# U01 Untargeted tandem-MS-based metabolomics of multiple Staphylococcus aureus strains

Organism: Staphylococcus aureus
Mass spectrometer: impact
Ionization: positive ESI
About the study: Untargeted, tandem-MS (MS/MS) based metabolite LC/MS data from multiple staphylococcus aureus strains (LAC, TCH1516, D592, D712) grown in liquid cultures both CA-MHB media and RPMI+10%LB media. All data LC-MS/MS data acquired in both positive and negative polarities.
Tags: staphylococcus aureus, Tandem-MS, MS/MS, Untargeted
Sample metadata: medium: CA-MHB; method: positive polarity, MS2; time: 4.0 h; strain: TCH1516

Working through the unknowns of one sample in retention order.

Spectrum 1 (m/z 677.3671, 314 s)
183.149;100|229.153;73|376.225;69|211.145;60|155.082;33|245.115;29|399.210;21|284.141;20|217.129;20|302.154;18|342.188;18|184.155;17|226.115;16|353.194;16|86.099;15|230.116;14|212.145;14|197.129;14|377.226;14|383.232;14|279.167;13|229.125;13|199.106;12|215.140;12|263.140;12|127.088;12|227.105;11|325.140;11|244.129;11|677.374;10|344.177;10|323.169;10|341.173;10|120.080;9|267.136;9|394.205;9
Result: Likely formula C36H48N6O7 ([M+H]+, ion C36H49N6O7+). This scan alone may not settle the call. Confidence 0.92.
Fragment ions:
394.205 = C18H28N5O5+
376.225 = C25H30NO2+
342.188 = C17H28NO6+
323.169 = C15H23N4O4+
302.154 = C21H20NO+
284.141 = C21H18N+
230.116 = C14H16NO2+
229.153 = C11H21N2O3+
227.105 = C15H15O2+
217.129 = C8H17N4O3+
211.145 = C11H19N2O2+
199.106 = C9H15N2O3+
197.129 = C10H17N2O2+
183.149 = C10H19N2O+
155.082 = C7H11N2O2+
120.080 = C8H10N+

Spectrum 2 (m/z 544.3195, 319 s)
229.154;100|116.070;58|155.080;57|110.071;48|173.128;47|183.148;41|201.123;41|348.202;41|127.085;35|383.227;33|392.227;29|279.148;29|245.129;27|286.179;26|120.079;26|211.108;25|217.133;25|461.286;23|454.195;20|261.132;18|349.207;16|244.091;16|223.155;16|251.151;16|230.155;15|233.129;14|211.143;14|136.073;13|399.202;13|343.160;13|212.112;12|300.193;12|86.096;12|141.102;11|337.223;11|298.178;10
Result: Low-mass fragments fit 116.070 C5H10NO2+, 86.096 C5H12N+. Formula: undetermined. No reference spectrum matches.

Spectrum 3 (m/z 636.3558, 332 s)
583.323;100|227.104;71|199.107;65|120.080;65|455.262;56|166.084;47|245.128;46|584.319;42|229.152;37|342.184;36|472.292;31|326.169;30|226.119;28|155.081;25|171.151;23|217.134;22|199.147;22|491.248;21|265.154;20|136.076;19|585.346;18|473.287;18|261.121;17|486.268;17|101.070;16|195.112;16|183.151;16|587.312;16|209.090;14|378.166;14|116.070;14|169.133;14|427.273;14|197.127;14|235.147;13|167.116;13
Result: Low-mass fragments fit 120.080 C8H10N+, 116.070 C5H10NO2+, 101.070 C4H9N2O+. Commonly read as 120.080 (phenylalanine immonium), though other structures fit. Formula: undetermined. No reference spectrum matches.

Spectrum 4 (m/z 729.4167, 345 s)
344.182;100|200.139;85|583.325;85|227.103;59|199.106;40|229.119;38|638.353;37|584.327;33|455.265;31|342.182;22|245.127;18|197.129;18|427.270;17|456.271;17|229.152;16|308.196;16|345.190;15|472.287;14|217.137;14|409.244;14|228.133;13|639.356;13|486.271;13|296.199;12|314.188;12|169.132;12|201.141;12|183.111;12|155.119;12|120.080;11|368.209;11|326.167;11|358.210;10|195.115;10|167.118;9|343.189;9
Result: Mass differences fit C3H9NO2 to 638.353. Low-mass fragments fit 167.118 C9H15N2O+. Formula: undetermined. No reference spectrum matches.

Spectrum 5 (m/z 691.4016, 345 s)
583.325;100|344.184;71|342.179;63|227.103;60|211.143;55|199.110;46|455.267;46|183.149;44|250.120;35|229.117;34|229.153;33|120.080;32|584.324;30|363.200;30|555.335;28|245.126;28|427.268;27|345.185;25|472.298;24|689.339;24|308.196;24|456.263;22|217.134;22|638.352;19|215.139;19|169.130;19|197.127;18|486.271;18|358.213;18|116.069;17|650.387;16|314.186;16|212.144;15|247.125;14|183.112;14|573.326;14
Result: Low-mass fragments fit 120.080 C8H10N+, 116.069 C5H10NO2+. Commonly read as 120.080 (phenylalanine immonium), though other structures fit. Formula: undetermined. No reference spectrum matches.

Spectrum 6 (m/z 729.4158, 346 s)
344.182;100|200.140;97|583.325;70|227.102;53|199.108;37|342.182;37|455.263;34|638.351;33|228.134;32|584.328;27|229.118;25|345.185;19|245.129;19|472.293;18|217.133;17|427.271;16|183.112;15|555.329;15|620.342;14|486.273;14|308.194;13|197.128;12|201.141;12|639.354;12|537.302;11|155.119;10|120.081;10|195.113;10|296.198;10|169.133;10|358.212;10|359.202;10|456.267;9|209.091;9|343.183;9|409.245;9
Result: Mass differences fit C3H9NO2 to 638.351. Low-mass fragments fit 120.081 C8H10N+. Formula: undetermined. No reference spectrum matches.

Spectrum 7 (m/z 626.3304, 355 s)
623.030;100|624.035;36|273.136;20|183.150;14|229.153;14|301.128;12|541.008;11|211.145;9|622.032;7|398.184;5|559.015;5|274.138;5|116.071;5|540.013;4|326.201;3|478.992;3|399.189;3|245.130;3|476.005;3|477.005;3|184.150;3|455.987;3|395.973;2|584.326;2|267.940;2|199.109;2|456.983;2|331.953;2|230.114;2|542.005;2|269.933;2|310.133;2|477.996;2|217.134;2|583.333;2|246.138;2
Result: Likely formula C31H43N7O7 ([M+H]+, ion C31H44N7O7+). Much of the strong signal is not assigned to this ion.

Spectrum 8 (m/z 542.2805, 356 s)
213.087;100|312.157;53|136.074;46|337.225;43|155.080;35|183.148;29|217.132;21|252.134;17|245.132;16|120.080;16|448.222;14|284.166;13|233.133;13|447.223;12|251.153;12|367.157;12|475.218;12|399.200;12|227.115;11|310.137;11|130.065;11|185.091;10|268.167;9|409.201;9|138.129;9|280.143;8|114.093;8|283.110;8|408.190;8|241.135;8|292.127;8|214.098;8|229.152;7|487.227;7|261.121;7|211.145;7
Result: Low-mass fragments fit 130.065 C9H8N+, 120.080 C8H10N+. Commonly read as 120.080 (phenylalanine immonium), though other structures fit. Formula: undetermined. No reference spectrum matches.

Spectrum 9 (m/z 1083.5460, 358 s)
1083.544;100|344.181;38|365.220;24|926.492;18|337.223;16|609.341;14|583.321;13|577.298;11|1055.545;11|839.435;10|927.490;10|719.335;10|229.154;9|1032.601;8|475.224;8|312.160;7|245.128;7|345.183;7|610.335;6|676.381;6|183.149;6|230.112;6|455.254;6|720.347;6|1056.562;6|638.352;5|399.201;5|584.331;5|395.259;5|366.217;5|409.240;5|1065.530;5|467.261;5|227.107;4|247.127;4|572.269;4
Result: Mass differences fit H2O to 1065.530, CO to 1055.545. Formula: undetermined. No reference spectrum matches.

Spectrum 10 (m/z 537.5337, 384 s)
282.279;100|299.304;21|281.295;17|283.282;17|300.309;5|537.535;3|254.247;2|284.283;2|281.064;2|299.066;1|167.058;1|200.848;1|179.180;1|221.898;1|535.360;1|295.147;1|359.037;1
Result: [M+H]+ of C34H68N2O2; a weak lead is N-[2-(hexadecanoylamino)ethyl]hexadecanamide, CCCCCCCCCCCCCCCC(=O)NCCNC(=O)CCCCCCCCCCCCCCC or something close to it. Likely class: Fatty Acyls. Confidence 0.68.
Fragment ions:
537.535 = precursor
299.304 = C18H39N2O+
282.279 = C18H36NO+
281.295 = C18H37N2+
Chance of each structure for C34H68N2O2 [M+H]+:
N-[2-(hexadecanoylamino)ethyl]hexadecanamide, CCCCCCCCCCCCCCCC(=O)NCCNC(=O)CCCCCCCCCCCCCCC: 0.68
none of these: 0.32

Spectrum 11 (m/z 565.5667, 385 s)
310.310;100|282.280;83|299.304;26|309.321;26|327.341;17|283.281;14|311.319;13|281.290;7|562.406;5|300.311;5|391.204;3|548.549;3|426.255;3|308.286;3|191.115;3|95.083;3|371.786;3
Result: [M+H]+ of C36H72N2O2; probably N-[2-(hexadecanoylamino)ethyl]octadecanamide, CCCCCCCCCCCCCCCCCC(=O)NCCNC(=O)CCCCCCCCCCCCCCC or a near isomer. Confidence 0.73.
Fragment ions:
310.310 = C20H40NO+
299.304 = C18H39N2O+
282.280 = C18H36NO+
Chance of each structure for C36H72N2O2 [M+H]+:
N-[2-(hexadecanoylamino)ethyl]octadecanamide, CCCCCCCCCCCCCCCCCC(=O)NCCNC(=O)CCCCCCCCCCCCCCC: 0.73
none of these: 0.27

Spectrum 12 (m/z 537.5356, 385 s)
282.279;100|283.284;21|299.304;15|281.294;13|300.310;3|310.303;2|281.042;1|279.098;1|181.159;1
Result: [M+H]+ of C34H68N2O2; a weak lead is N-[2-(hexadecanoylamino)ethyl]hexadecanamide, CCCCCCCCCCCCCCCC(=O)NCCNC(=O)CCCCCCCCCCCCCCC or something close to it. Confidence 0.68.
Fragment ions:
299.304 = C18H39N2O+
282.279 = C18H36NO+
281.294 = C18H37N2+
Chance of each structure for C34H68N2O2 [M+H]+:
N-[2-(hexadecanoylamino)ethyl]hexadecanamide, CCCCCCCCCCCCCCCC(=O)NCCNC(=O)CCCCCCCCCCCCCCC: 0.68
none of these: 0.32

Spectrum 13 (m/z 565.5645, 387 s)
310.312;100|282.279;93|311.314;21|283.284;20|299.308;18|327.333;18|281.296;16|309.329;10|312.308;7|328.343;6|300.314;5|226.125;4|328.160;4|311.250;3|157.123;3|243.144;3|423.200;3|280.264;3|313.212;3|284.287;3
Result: [M+H]+ of C36H72N2O2; probably N-[2-(hexadecanoylamino)ethyl]octadecanamide, CCCCCCCCCCCCCCCCCC(=O)NCCNC(=O)CCCCCCCCCCCCCCC or a near isomer. Likely class: Fatty Acyls. Confidence 0.73.
Fragment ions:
327.333 = C20H43N2O+
310.312 = C20H40NO+
282.279 = C18H36NO+
281.296 = C18H37N2+
Chance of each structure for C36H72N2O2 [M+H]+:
N-[2-(hexadecanoylamino)ethyl]octadecanamide, CCCCCCCCCCCCCCCCCC(=O)NCCNC(=O)CCCCCCCCCCCCCCC: 0.73
none of these: 0.27

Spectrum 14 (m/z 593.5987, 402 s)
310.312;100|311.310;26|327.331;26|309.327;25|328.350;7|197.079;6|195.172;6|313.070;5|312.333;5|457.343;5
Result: Best ion formula, uncertain: C38H77N2O2+. This scan alone may not settle the call.

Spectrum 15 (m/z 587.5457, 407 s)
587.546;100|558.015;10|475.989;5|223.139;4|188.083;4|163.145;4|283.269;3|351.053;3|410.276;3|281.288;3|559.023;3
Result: Ion formula C36H72N2NaO2+; adduct and structure open. This ion alone may not settle the call.

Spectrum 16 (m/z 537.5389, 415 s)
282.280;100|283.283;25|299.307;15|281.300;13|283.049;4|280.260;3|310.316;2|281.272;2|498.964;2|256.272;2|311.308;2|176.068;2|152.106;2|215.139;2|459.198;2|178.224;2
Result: [M+H]+ of C34H68N2O2; a weak lead is N-[2-(hexadecanoylamino)ethyl]hexadecanamide, CCCCCCCCCCCCCCCC(=O)NCCNC(=O)CCCCCCCCCCCCCCC or something close to it. Confidence 0.64.
Fragment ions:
299.307 = C18H39N2O+
282.280 = C18H36NO+
Chance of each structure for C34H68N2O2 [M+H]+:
N-[2-(hexadecanoylamino)ethyl]hexadecanamide, CCCCCCCCCCCCCCCC(=O)NCCNC(=O)CCCCCCCCCCCCCCC: 0.64
none of these: 0.36
